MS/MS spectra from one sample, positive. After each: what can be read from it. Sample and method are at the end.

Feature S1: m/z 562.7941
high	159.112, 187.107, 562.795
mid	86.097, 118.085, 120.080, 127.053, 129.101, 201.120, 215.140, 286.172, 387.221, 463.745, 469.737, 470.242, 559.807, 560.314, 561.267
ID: Small ions: 120.080 C8H10N+, 118.085 C5H12NO2+, 86.097 C5H12N+. Possible markers: 120.080 (phenylalanine immonium), 86.097 (leucine or isoleucine immonium). Observed at 189 s.

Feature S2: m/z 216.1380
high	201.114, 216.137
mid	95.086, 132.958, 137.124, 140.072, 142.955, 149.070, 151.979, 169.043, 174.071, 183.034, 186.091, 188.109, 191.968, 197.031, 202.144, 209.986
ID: The ion is C14H18NO+. Observed at 194 s.

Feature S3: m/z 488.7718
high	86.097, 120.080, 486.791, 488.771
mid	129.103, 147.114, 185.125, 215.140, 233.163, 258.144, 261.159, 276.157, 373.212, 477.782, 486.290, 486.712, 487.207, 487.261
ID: Small ions: 129.103 C6H13N2O+, 120.080 C8H10N+, 86.097 C5H12N+. Possible markers: 120.080 (phenylalanine immonium), 86.097 (leucine or isoleucine immonium). Observed at 177 s.

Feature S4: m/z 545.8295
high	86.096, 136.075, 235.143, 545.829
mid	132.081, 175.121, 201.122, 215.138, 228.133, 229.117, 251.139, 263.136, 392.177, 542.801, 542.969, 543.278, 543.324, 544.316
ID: Small ions: 132.081 C9H10N+, 86.096 C5H12N+. Possible markers: 86.096 (leucine or isoleucine immonium). Observed at 216 s.

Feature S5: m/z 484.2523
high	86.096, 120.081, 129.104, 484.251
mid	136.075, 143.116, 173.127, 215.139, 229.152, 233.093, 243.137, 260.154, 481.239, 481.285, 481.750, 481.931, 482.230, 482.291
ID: Small ions: 120.081 C8H10N+, 86.096 C5H12N+. Possible markers: 120.081 (phenylalanine immonium), 86.096 (leucine or isoleucine immonium). Observed at 186 s.

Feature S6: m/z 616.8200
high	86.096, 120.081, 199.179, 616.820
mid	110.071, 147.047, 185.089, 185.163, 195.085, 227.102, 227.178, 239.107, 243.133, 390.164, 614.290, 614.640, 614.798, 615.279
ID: Small ions: 120.081 C8H10N+, 86.096 C5H12N+. Possible markers: 120.081 (phenylalanine immonium), 86.096 (leucine or isoleucine immonium). Observed at 206 s.

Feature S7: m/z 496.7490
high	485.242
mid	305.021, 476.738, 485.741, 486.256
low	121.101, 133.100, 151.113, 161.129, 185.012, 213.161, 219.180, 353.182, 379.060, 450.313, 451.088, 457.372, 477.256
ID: Small ions: 133.100 C10H13+, 121.101 C9H13+. Observed at 357 s.

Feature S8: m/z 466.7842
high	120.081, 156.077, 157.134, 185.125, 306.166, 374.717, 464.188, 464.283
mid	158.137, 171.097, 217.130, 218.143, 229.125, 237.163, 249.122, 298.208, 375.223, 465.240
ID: Small ions: 157.134 C8H17N2O+, 120.081 C8H10N+. Possible markers: 120.081 (phenylalanine immonium). Observed at 236 s.

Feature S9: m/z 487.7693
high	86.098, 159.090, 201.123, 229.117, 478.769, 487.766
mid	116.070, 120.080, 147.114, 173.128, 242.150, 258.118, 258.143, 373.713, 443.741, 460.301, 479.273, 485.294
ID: Small ions: 120.080 C8H10N+, 116.070 C5H10NO2+. Possible markers: 120.080 (phenylalanine immonium). Observed at 206 s.

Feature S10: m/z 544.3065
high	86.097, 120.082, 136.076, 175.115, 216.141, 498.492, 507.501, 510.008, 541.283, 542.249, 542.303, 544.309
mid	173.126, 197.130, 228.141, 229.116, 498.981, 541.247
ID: Small ions: 136.076 C8H10NO+. Possible markers: 136.076 (tyrosine immonium). Observed at 199 s.

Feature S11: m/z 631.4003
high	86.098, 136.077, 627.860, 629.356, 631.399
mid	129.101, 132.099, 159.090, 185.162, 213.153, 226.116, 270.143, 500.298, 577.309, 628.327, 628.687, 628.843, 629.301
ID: Not annotated. Observed at 192 s.

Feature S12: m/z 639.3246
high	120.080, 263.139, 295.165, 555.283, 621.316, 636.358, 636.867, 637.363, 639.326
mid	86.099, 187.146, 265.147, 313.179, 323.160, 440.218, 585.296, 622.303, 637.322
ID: Mass differences fit H2O to 621.316. Small ions: 120.080 C8H10N+. Possible markers: 120.080 (phenylalanine immonium). Observed at 180 s.

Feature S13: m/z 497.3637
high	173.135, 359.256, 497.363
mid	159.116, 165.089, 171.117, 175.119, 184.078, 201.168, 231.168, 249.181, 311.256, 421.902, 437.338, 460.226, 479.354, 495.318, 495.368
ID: Ion formula probably C32H49O4+. Much of the strong signal is not assigned to this ion. Observed at 401 s.

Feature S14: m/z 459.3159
high	86.097 [C5H12N+], 120.080 [C8H10N+], 187.109 [C11H13N3+•], 199.180 [C11H23N2O+], 233.150 [C10H21N2O4+], 459.315 [precursor]
mid	110.072 [C5H8N3+], 159.090, 187.141, 197.142, 215.136, 227.173, 263.070, 328.223 [C16H30N3O4+], 351.201, 402.244 [C18H34N4O6+•], 441.300, 456.191
ID: Ion C22H43N4O6+, likely [M+H]+ of C22H42N4O6; structure open. This scan alone may not settle the call. Confidence 0.85. Observed at 197 s.

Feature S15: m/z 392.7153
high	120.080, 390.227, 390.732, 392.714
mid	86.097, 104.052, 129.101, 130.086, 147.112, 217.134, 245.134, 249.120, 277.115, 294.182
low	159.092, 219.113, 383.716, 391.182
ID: Small ions: 147.112 C6H15N2O2+, 120.080 C8H10N+, 86.097 C5H12N+. Possible markers: 120.080 (phenylalanine immonium), 86.097 (leucine or isoleucine immonium). Observed at 183 s.

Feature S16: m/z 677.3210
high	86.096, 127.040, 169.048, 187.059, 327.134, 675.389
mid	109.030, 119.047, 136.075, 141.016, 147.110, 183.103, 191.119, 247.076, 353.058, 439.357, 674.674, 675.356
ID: Small ions: 127.040 C6H7O3+, 86.096 C5H12N+. Possible markers: 86.096 (leucine or isoleucine immonium). Observed at 266 s.

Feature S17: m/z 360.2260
high	120.081 [C8H10N+], 191.117 [C11H15N2O+], 360.228 [precursor]
mid	86.098, 121.084, 129.101 [C6H13N2O+], 147.114, 157.135, 192.118, 199.183, 219.113 [C12H15N2O2+], 220.110 [C13H16O3+•], 227.175 [C12H23N2O2+], 276.135 [C14H18N3O3+ (C6H12 lost)], 358.267
low	84.083, 242.151 [C11H20N3O3+], 358.177
ID: Ion formula probably C20H30N3O3+. This ion alone may not settle the call. Confidence 0.65. Observed at 181 s.

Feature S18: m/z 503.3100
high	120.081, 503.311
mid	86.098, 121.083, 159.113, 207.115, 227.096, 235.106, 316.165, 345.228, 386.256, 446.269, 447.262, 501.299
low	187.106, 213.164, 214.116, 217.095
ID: Small ions: 120.081 C8H10N+. Possible markers: 120.081 (phenylalanine immonium). Observed at 216 s.

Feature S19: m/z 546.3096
high	492.274, 493.281 [C24H45O8S+ (C3H3N lost)], 510.285 [C27H44NO6S+ (2 H2O lost)]
mid	86.097 [C5H12N+], 104.053 [C4H10NS+], 156.035, 180.105 [C7H18NO2S+], 184.072 [C9H12O4+•], 227.180 [C17H23+], 319.242 [C24H31+], 337.252 [C24H33O+], 338.259, 494.277, 526.990, 528.302, 544.296, 544.332, 546.304 [precursor]
ID: [M+H]+ of C27H47NO8S; best candidate, uncertain: CC(CCC(=O)NC(CO)CS(=O)(=O)O)C1CCC2C3C(O)CC4CC(O)CCC4(C)C3CC(O)C12C. Class: Steroids and steroid derivatives. Confidence 0.65. Observed at 270 s.
Ranked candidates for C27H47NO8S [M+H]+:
  CC(CCC(=O)NC(CO)CS(=O)(=O)O)C1CCC2C3C(O)CC4CC(O)CCC4(C)C3CC(O)C12C, p=0.65
  CC(CCC(=O)NCC(O)CS(=O)(=O)O)C1CCC2C3C(O)CC4CC(O)CCC4(C)C3CC(O)C12C (in silico), p=0.05
  not listed, p=0.30

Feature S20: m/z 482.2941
high	464.283
mid	104.107, 119.089, 126.022, 143.084, 147.118, 173.131, 177.165, 185.130, 201.164, 202.172, 208.059, 215.174, 219.174, 233.146, 339.272, 462.283, 465.291
ID: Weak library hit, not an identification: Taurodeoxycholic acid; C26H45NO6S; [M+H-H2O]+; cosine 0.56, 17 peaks. Mass differences fit H2O to 464.283. Small ions: 147.118 C11H15+, 104.107 C5H14NO+. Possible markers: 104.107 (choline). Observed at 314 s.

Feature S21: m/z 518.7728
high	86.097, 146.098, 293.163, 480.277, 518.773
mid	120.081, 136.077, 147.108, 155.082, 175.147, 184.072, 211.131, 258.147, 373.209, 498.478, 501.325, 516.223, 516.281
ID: Small ions: 120.081 C8H10N+, 86.097 C5H12N+. Possible markers: 120.081 (phenylalanine immonium). Observed at 250 s.

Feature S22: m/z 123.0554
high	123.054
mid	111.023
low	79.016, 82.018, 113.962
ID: The ion is C6H7N2O+. This scan alone may not settle the call. Observed at 360 s.

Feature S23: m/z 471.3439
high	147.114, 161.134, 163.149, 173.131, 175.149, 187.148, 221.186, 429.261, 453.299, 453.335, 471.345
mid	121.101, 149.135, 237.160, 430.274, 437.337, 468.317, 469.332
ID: Mass differences fit H2O to 453.335. Small ions: 121.101 C9H13+. Observed at 312 s.

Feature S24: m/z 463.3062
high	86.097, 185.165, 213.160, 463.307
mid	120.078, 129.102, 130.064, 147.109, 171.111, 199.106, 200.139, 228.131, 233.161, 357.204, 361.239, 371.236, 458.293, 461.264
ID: Small ions: 130.064 C9H8N+, 86.097 C5H12N+. Possible markers: 86.097 (leucine or isoleucine immonium). Observed at 187 s.

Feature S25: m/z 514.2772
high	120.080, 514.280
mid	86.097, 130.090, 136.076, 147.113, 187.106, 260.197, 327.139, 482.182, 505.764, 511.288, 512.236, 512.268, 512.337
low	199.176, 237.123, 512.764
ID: Small ions: 136.076 C8H10NO+, 120.080 C8H10N+, 86.097 C5H12N+. Possible markers: 136.076 (tyrosine immonium), 120.080 (phenylalanine immonium), 86.097 (leucine or isoleucine immonium). Observed at 178 s.

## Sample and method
Sample origin: Mus musculus
Acquired on: maXis
Preparation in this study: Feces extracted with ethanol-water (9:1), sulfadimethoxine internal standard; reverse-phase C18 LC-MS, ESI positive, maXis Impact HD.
Time: 6 months
Genotype: wild type
Method: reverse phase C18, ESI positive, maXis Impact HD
Material: feces
Strain: C57Bl/6
Treatment: normal chow diet
Antibiotics: none
Health: NASH, lean
Extract: ethanol-water (9:1)
Dataset: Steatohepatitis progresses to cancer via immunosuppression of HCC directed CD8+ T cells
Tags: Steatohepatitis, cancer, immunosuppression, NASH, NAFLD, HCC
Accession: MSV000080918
